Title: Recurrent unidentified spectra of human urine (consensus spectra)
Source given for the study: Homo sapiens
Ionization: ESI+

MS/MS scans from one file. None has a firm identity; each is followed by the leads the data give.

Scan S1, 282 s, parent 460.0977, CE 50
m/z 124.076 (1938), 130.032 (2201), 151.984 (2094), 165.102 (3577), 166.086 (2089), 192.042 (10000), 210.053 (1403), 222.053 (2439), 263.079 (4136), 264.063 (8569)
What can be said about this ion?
Fragments with one fitting formula: 165.102 C9H13N2O+, 124.076 C7H10NO+. Ranked ion formulas (unconfirmed): C19H23N3NaO5S2+ (score 0.15, explains 100%).

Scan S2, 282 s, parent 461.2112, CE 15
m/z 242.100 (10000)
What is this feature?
Ion formula C18H34N2NaO10+; adduct and structure open. This scan alone may not settle the call.
Annotated peaks: m/z 242.100 C9H17NNaO5+

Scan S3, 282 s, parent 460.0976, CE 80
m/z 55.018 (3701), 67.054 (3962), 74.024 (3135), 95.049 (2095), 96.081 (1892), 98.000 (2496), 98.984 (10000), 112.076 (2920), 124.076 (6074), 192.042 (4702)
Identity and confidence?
Fragments with one fitting formula: 124.076 C7H10NO+, 112.076 C6H10NO+, 96.081 C6H10N+, 95.049 C6H7O+, 74.024 C2H4NO2+, 67.054 C5H7+, 55.018 C3H3O+. Ranked ion formulas (unconfirmed): C19H23N3NaO5S2+ (score 0.15, explains 100%).

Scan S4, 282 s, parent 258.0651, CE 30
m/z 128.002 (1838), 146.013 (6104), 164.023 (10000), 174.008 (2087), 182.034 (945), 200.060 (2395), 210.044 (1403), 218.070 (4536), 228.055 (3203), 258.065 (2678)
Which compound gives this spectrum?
Probably not a sample metabolite as such: calcium adduct ion, CaC9H16NO5+.

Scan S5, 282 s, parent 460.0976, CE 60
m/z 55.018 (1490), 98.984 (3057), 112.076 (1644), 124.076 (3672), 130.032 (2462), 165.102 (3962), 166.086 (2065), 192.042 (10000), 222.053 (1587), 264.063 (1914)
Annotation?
Fragments with one fitting formula: 165.102 C9H13N2O+, 124.076 C7H10NO+, 112.076 C6H10NO+, 55.018 C3H3O+. Ranked ion formulas (unconfirmed): C19H23N3NaO5S2+ (score 0.15, explains 100%).

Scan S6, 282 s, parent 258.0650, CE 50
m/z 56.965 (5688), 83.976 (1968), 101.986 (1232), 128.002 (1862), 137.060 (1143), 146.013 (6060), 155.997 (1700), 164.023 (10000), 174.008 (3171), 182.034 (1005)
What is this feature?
Probably not a sample metabolite as such: calcium adduct ion, CaC9H16NO5+.

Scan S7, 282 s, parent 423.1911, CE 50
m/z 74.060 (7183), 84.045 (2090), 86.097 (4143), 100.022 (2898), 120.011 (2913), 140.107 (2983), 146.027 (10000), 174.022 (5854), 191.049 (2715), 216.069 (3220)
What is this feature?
Ion formula probably C16H31N4O7S+.
Annotated peaks: m/z 74.060 C3H8NO+; m/z 84.045 C4H6NO+; m/z 86.097 C5H12N+; m/z 100.022 C4H6NS+; m/z 120.011 C3H6NO2S+; m/z 140.107 C8H14NO+; m/z 146.027 C5H8NO2S+; m/z 174.022 C6H8NO3S+; m/z 216.069 C9H14NO3S+

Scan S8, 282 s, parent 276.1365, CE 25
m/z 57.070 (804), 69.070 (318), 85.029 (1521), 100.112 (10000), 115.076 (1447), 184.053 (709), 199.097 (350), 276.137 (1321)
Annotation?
Fragments with one fitting formula: 115.076 C6H11O2+, 100.112 C6H14N+, 85.029 C4H5O2+, 57.070 C4H9+. Ranked ion formulas (unconfirmed): C12H23NO4P+ (score 0.50, explains 86%).

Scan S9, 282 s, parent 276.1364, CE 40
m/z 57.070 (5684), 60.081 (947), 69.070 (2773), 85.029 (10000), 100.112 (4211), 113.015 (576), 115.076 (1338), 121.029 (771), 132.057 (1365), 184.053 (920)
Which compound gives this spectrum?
Ranked ion formulas (unconfirmed): C12H23NO4P+ (score 0.66, explains 92%). Assuming C12H23NO4P+: fragments: 100.112 C6H14N+, 69.070 C5H9+, 60.081 C3H10N+, 57.070 C4H9+.

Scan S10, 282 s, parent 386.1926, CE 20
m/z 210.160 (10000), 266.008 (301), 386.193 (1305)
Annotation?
Losses from the precursor: C6H8O6 to 210.160. Ranked ion formulas (unconfirmed): C17H28N3O7+ (score 0.62, explains 75%). If right, neutral C17H27N3O7, [M+H]+.

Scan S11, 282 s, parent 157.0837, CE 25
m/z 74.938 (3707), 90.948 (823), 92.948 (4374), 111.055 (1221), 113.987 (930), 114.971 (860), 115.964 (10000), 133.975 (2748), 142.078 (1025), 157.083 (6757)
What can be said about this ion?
Fragments with one fitting formula: 111.055 C5H7N2O+.

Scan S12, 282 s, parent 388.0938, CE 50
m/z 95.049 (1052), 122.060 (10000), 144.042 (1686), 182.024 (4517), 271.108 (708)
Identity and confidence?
[M+Na]+ of C16H19N3O5S; a weak lead is Amoxicillin, CC1(C)SC2C(NC(=O)C(N)c3ccc(O)cc3)C(=O)N2C1C(=O)O or something close to it. Class: Peptidomimetics. This scan alone may not settle the call.
Annotated peaks: m/z 95.049 C6H7O+; m/z 122.060 C7H8NO+; m/z 144.042 C7H7NNaO+; m/z 271.108 C15H15N2O3+ (loss of CH4NNaO2S)
Ranked candidates for C16H19N3O5S [M+Na]+: Amoxicillin, CC1(C)SC2C(NC(=O)C(N)c3ccc(O)cc3)C(=O)N2C1C(=O)O: 0.54; CC1(C(=O)O)CSC2C(NC(=O)C(N)c3ccc(O)cc3)C(=O)N2C1: 0.03; something else: 0.43

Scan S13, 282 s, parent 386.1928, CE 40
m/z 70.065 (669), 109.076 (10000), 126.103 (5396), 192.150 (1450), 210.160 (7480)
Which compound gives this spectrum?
Losses from the precursor: C6H8O6 to 210.160. Fragments with one fitting formula: 126.103 C6H12N3+, 109.076 C6H9N2+, 70.065 C4H8N+. Ranked ion formulas (unconfirmed): C17H28N3O7+ (score 0.49, explains 83%).

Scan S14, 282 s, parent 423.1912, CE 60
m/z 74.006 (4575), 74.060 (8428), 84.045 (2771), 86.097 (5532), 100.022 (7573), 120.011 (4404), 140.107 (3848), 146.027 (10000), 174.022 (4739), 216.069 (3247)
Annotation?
Ion formula probably C16H31N4O7S+.
Annotated peaks: m/z 74.006 C2H4NS+; m/z 74.060 C3H8NO+; m/z 84.045 C4H6NO+; m/z 86.097 C5H12N+; m/z 100.022 C4H6NS+; m/z 120.011 C3H6NO2S+; m/z 140.107 C8H14NO+; m/z 146.027 C5H8NO2S+; m/z 174.022 C6H8NO3S+; m/z 216.069 C9H14NO3S+

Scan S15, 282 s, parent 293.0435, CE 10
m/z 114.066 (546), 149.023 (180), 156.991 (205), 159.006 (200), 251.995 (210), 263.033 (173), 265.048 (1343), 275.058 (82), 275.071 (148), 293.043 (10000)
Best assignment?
Losses from the precursor: CO to 265.048, CH2O to 263.033. Fragments with one fitting formula: 149.023 C8H5O3+.
